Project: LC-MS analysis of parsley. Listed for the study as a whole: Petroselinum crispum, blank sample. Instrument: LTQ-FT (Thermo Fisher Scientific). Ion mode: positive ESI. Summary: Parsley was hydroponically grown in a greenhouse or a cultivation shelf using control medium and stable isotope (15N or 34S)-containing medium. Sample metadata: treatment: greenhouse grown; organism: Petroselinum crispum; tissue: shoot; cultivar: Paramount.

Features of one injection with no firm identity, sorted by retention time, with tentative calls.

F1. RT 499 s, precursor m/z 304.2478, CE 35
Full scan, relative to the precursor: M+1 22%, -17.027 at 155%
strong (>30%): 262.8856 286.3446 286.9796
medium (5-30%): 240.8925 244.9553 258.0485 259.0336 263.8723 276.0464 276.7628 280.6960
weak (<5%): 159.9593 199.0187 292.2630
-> Ion formula probably C16H34NO4+. This ion alone may not settle the call. Much of the strong signal is not assigned to this ion.

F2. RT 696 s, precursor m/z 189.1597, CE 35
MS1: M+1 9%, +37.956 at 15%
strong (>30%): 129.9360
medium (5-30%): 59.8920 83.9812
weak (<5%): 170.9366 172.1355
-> Ion formula probably C9H21N2O2+. Much of the strong signal is not assigned to this ion.

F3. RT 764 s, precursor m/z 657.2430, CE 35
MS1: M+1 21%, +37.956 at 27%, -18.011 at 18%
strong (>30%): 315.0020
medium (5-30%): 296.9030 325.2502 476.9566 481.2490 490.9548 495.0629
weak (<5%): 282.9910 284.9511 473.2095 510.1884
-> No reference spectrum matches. Tentative formulas, best first: C27H47O14P2+ 0.40.

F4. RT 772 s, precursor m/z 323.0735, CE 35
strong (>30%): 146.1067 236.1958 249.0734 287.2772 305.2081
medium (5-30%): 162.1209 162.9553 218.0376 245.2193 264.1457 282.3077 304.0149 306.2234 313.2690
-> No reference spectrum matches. Formula: undetermined. Mass differences fit C2H2O3 to 249.0734.

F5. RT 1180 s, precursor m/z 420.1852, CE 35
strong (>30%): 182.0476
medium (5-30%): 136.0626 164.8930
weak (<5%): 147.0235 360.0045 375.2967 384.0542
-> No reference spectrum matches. Formula: undetermined.

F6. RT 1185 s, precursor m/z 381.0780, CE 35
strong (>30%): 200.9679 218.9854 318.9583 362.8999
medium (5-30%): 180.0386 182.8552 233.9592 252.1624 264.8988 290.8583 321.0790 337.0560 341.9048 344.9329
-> Likely inorganic or metal-containing ion. Confidence 0.65.

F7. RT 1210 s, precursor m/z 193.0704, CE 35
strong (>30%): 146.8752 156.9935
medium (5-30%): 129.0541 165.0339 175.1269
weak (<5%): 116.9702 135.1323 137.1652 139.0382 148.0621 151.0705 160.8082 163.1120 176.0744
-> Ion formula probably C7H13O6+. Much of the strong signal is not assigned to this ion.

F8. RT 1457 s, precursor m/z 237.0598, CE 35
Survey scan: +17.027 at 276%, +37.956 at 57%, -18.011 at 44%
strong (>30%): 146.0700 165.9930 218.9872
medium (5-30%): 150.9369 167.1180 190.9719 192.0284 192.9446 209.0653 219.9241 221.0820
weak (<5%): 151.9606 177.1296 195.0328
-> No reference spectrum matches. Formula: undetermined. Mass differences fit CO to 209.0653.

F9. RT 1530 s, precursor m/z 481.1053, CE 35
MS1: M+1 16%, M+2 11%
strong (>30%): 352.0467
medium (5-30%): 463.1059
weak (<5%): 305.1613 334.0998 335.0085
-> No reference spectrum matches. Tentative formulas, best first: C16H25N4O9S2+ 0.27.

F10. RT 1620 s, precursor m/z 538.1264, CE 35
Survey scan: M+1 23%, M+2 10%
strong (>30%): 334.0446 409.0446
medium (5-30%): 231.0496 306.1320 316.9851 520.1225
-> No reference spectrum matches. Tentative formulas, best first: C27H25NO9P+ 0.30.

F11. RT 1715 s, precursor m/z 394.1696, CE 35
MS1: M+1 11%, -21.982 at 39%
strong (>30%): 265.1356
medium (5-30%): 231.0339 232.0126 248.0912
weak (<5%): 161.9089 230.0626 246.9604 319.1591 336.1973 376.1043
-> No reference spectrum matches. Formula: undetermined.

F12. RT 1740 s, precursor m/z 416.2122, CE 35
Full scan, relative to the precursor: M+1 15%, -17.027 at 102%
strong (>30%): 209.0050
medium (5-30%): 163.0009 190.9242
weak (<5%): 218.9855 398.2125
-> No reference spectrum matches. Tentative formulas, best first: C19H35N3O3PS+ 0.16.

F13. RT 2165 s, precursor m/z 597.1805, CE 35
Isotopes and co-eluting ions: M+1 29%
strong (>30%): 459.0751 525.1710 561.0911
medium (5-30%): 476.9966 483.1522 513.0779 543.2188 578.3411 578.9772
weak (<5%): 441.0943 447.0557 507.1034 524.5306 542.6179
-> Ion formula probably C27H33O15+. This scan alone may not settle the call. Much of the strong signal is not assigned to this ion.

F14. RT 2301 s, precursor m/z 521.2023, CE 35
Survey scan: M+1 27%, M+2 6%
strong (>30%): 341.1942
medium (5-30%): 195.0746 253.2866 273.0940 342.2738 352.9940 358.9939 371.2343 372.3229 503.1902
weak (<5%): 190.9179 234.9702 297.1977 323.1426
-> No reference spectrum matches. Tentative formulas, best first: C20H34N4O10P+ 0.11.

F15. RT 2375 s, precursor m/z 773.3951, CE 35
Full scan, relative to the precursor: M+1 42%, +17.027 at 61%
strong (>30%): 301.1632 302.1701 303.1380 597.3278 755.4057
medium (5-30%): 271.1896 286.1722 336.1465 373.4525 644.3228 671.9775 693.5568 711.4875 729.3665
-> Ion formula probably C38H61O16+.

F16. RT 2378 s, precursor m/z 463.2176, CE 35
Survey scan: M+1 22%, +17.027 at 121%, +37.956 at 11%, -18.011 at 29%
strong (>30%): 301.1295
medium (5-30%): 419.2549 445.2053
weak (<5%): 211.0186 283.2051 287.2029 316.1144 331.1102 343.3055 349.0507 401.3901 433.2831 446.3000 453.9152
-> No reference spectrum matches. Tentative formulas, best first: C21H35O11+ 0.92. Top candidate: [M+H]+ of C21H34O11. Assuming C21H35O11+: assigned ions: 445.2053 C21H33O10+, 301.1295 C14H21O7+.

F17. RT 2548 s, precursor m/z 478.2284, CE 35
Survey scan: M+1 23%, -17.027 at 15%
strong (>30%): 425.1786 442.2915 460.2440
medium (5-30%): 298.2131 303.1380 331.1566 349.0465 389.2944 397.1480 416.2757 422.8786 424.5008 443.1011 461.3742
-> Ion formula probably C21H36NO11+. Much of the strong signal is not assigned to this ion.

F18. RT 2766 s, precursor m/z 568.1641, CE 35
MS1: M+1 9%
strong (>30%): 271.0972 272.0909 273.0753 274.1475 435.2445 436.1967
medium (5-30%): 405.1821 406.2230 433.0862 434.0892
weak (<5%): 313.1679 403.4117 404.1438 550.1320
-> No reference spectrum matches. Tentative formulas, best first: C24H35NNaO9S2+ 0.10.

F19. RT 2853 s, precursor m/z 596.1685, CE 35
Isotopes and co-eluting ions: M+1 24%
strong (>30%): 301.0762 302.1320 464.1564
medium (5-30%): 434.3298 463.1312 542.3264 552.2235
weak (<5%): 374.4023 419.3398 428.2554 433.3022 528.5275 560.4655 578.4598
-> Ion formula probably C27H31O15+. What was isolated is the M+1 isotope of that ion.

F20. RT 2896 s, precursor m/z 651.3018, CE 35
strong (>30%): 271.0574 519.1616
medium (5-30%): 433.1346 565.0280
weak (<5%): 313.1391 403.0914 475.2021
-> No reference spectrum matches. Tentative formulas, best first: C27H48N4O12P+ 0.49. The spectrum may be mixed.

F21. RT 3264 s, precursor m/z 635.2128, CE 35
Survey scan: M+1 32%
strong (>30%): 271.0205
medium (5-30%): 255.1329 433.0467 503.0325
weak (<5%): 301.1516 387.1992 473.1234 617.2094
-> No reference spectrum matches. Tentative formulas, best first: C35H31N4O8+ 0.08.

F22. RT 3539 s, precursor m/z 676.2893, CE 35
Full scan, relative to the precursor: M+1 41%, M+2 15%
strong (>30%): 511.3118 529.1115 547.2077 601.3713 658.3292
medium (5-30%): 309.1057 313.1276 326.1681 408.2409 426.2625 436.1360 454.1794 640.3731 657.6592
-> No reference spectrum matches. Tentative formulas, best first: C34H47NO11P+ 0.25.

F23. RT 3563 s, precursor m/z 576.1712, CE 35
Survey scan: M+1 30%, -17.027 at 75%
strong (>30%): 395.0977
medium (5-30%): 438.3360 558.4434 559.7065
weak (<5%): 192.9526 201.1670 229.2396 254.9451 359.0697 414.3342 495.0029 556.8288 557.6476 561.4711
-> Ion formula probably C27H30NO13+. Confidence 0.65.
Assigned peaks: 395.0977 C18H19O10+

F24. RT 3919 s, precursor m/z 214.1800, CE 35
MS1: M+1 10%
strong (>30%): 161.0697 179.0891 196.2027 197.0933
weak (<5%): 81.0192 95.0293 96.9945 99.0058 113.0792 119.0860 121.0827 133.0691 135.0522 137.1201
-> Ion formula probably C12H24NO2+. Much of the strong signal is not assigned to this ion.

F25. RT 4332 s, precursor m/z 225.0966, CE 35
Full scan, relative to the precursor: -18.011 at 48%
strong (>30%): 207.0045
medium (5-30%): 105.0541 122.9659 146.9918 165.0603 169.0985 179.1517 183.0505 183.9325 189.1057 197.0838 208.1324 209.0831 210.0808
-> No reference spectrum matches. Formula: undetermined. Mass differences fit C3H6 to 183.0505.

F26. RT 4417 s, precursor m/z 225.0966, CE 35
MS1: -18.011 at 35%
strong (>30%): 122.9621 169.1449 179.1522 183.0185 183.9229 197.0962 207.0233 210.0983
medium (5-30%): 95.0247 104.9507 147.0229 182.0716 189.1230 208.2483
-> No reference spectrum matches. Formula: undetermined.

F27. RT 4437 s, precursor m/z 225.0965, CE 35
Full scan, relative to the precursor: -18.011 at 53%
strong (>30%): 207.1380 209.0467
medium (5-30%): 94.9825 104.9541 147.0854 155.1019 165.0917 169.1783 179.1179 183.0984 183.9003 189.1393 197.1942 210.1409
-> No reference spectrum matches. Formula: undetermined.

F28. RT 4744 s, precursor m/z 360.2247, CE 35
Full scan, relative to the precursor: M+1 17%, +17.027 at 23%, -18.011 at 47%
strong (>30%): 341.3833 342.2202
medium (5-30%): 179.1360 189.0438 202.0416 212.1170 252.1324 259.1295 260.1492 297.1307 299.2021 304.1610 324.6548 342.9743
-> Ion formula probably C22H31O4+. What was isolated is the M+1 isotope of that ion.

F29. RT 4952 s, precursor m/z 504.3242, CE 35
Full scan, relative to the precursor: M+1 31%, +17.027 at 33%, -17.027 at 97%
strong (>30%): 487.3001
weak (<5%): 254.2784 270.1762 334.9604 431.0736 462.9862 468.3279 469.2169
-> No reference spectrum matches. Tentative formulas, best first: C36H42NO+ 0.14.
